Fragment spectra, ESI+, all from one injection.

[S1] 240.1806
89.060 49 C4H9O2+
107.876 3
133.086 30
136.904 7
149.061 5
151.097 4
173.075 2
177.112 6 C8H17O4+ loss of C2H9NO
195.123 100 C8H19O5+ loss of C2H7N
216.915 9
218.157 3
222.074 11
222.113 6
Identity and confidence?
[M+NH4]+ of C10H22O5, probably 3,6,9,12-Tetraoxatetradecan-1-ol, CCOCCOCCOCCOCCO. tR 1.4 min.
Possible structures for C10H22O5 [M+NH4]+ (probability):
3,6,9,12-Tetraoxatetradecan-1-ol, CCOCCOCCOCCOCCO: 0.71
none of these: 0.29

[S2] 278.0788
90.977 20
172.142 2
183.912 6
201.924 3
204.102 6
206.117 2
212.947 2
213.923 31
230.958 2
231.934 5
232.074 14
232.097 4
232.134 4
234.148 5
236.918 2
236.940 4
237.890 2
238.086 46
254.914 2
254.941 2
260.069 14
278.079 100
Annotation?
Neutral losses: H2O to 260.069, CH2O2 to 232.074. tR 1.5 min.

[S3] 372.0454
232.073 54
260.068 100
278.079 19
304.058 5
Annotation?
Ranked ion formulas (unconfirmed): C12H16NNaO9P+ (score 0.76, explains 78%). If right, neutral C12H16NO9P, [M+Na]+. If C12H16NNaO9P+: peaks explained: 304.058 C11H15NO7P+, 260.068 C10H15NO5P+, 232.073 C9H15NO4P+. tR 1.5 min.

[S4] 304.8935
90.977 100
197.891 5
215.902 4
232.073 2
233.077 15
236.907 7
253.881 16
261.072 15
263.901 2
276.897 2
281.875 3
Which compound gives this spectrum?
Likely inorganic or metal-containing ion. tR 1.5 min.

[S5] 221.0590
90.977 4
107.061 1
108.069 4 C6H8N2+•
169.063 1
185.082 14 C10H9N4+ loss of HCl
186.090 39 C10H10N4+•
221.059 100 C10H10ClN4+ (precursor)
What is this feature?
Likely formula C10H9ClN4 ([M+H]+, ion C10H10ClN4+). tR 1.6 min.
Possible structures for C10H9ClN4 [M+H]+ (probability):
4-N-(6-chloropyridazin-3-yl)benzene-1,4-diamine, Nc1ccc(Nc2ccc(Cl)nn2)cc1: 0.22
Nc1ccc(Nc2nccc(Cl)n2)cc1 (in silico): 0.03
none of these: 0.75

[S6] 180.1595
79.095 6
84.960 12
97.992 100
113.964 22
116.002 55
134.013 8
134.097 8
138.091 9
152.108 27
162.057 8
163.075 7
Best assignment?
Unassigned. tR 1.7 min.

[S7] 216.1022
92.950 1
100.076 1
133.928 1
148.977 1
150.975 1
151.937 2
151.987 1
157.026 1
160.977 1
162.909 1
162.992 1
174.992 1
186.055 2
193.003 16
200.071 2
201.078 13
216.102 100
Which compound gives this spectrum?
Best ion formula, uncertain: C13H14NO2+. tR 1.9 min.

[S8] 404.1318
120.054 2
133.980 2
202.084 3
207.028 2
232.928 3
234.090 4 C14H13NNaO+
252.099 25 C14H15NNaO2+
268.094 3
278.079 41
280.131 19 C16H19NNaO2+
296.090 43 C15H15NNaO4+
296.123 5
298.142 7 C16H21NNaO3+
312.083 2
322.069 10
324.122 17 C17H19NNaO4+ loss of CH4O4
339.925 3
340.080 8
342.131 30 C17H21NNaO5+ loss of CH2O3
368.110 37
386.121 100 C18H21NNaO7+ loss of H2O
386.171 5
Annotation?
Likely formula C18H23NO8 ([M+Na]+, ion C18H23NNaO8+). Another ion of the same compound would help confirm this. tR 1.9 min.

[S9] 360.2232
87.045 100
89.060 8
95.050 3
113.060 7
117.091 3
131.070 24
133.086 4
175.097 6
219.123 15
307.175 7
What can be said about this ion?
Unknown. tR 2.0 min.

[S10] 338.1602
101.060 3
188.107 9 C12H14NO+
189.115 6
190.123 3
216.102 23 C13H14NO2+
220.133 3
233.106 3
234.113 9 C13H16NO3+
234.149 3
248.128 7 C14H18NO3+ loss of C3H6O3
262.144 100 C15H20NO3+ loss of C2H4O3
294.170 20 C16H24NO4+ loss of CO2
338.160 22 C17H24NO6+ (precursor)
What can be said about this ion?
Best ion formula, uncertain: C17H24NO6+. tR 2.0 min.

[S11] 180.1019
84.960 1
97.992 17
108.081 1
113.964 2
116.002 8
124.076 1
124.112 1
131.974 1
134.012 1
134.097 2 C9H12N+ loss of CH2O2
136.112 1
152.071 1
152.107 27 C9H14NO+ loss of CO
162.091 8 C10H12NO+ loss of H2O
180.102 100 C10H14NO2+ (precursor)
What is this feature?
Likely formula C10H13NO2 ([M+H]+, ion C10H14NO2+). tR 2.1 min.

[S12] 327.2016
89.060 100 C4H9O2+
130.959 2
133.086 60 C6H13O3+
162.002 2
177.112 13 C8H17O4+
192.797 3
260.933 4
262.881 5
262.929 25
280.940 11
281.065 5
285.889 3
313.364 2
327.201 8 C14H31O8+ (precursor)
Annotation?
[M+H]+ of C14H30O8; best candidate, uncertain: heptaethylene glycol, OCCOCCOCCOCCOCCOCCOCCO. Another ion of the same compound would help confirm this. tR 2.1 min.

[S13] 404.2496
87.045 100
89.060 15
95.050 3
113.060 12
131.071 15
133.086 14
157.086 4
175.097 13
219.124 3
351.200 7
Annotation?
Not annotated. tR 2.1 min.

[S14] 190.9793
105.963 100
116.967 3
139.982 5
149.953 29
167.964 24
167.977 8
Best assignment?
Likely inorganic or metal-containing ion. tR 2.2 min.

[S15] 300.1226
89.060 2
133.086 2
197.891 1
198.091 12 C13H12NO+
215.902 2
226.086 72 C14H12NO2+ loss of C3H6O2
228.102 2
253.881 3
272.091 3
276.901 2
283.175 2
300.123 100 C17H18NO4+ (precursor)
Best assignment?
Best ion formula, uncertain: C17H18NO4+. tR 2.3 min.

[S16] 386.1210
137.021 5 C5H6NaO3+
164.107 4
188.107 5 C12H14NO+
191.032 19 C8H8NaO4+
207.027 21 C8H8NaO5+
210.089 100 C12H13NNaO+
228.100 66 C12H15NNaO2+
252.100 4
270.111 2
278.080 3
296.090 13 C15H15NNaO4+ loss of C3H6O3
324.121 9 C17H19NNaO4+ loss of CH2O3
340.080 3
342.131 11 C17H21NNaO5+ loss of CO2
368.111 20 C18H19NNaO6+ loss of H2O
386.121 36 C18H21NNaO7+ (precursor)
Which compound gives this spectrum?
Likely formula C18H21NO7 ([M+Na]+, ion C18H21NNaO7+). tR 2.3 min.

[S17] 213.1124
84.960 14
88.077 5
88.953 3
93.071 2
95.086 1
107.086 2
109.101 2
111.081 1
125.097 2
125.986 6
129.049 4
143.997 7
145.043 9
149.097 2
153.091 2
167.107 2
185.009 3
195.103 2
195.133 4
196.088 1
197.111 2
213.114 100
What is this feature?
Neutral losses: H2O to 195.103, CH2O2 to 167.107, C2H4O2 to 153.091, CH2O2 + H2O to 149.097. tR 2.3 min.

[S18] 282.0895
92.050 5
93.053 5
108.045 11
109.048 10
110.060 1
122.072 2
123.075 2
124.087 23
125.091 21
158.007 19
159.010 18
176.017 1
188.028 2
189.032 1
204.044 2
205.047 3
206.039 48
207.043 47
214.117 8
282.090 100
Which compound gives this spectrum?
No confident match or formula. tR 2.3 min.

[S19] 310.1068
182.061 1
210.055 4 C13H8NO2+
210.092 2 C14H12NO+
238.086 26 C15H12NO2+ loss of C3H4O2
282.076 34 C16H12NO4+ loss of C2H4
286.922 3
310.107 100 C18H16NO4+ (precursor)
What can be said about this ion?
Best ion formula, uncertain: C18H16NO4+. tR 2.4 min.

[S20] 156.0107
79.019 3
80.050 4
92.050 72 C6H6N+ (piece *c1ccc(N)cc1)
96.045 3
108.045 100 C6H6NO+ loss of OS
110.060 29
113.964 5 C3NO2S+ loss of C3H6
114.966 5
156.011 9 C6H6NO2S+ (precursor)
Which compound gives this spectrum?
[M+H-H2O]+ of C6H7NO3S, probably Sulfanilic acid, Nc1ccc(S(=O)(=O)O)cc1. tR 2.4 min.
Possible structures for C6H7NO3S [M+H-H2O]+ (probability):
Sulfanilic acid, Nc1ccc(S(=O)(=O)O)cc1: 0.85
none of these: 0.15

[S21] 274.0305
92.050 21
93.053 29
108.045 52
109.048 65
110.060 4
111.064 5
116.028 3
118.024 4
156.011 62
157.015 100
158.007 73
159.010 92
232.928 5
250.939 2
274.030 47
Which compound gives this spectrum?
Unknown. tR 2.4 min.

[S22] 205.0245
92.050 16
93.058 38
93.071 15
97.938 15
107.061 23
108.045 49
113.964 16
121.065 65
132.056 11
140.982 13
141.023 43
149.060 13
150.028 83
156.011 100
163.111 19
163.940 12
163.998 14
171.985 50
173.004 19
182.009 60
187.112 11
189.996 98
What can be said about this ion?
Unknown. tR 2.4 min.

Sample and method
Acquired on: Q Exactive
Study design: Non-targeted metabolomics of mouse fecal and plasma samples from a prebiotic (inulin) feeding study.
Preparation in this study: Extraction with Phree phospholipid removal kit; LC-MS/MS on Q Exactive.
Run details: run type: pooled QC
Dataset: Plasma and Fecal Samples
